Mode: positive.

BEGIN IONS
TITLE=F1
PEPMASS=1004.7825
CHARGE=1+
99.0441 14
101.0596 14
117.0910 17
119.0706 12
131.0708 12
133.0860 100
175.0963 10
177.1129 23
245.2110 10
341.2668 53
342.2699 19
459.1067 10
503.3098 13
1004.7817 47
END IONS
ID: Small ions: 117.0910 C6H13O2+, 101.0596 C5H9O2+, 99.0441 C5H7O2+. Eluted at 13.2 min.

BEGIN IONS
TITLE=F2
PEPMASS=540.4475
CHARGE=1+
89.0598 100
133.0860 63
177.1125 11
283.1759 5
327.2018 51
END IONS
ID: Tentatively CCCCCCCCCCCCCCOCCOCCOCCOCCOCCOCCOCCO or a related isomer (C28H58O8, [M+NH4]+). Likely class: Organooxygen compounds. Estimated probability 0.61. Eluted at 13.2 min.
Ranked candidates for C28H58O8 [M+NH4]+: CCCCCCCCCCCCCCOCCOCCOCCOCCOCCOCCOCCO: 61%; something else: 39%

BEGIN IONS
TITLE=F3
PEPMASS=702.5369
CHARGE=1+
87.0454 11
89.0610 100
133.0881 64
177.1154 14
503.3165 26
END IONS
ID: Best ion formula, uncertain: C35H76NO12+. Eluted at 13.2 min.

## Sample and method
Sample origin: Burkholderia
Mass spectrometer: Orbitrap ID-X
This injection: extract: XAD resin; method: Orbitrap ID-X LC-MS/MS
Dataset: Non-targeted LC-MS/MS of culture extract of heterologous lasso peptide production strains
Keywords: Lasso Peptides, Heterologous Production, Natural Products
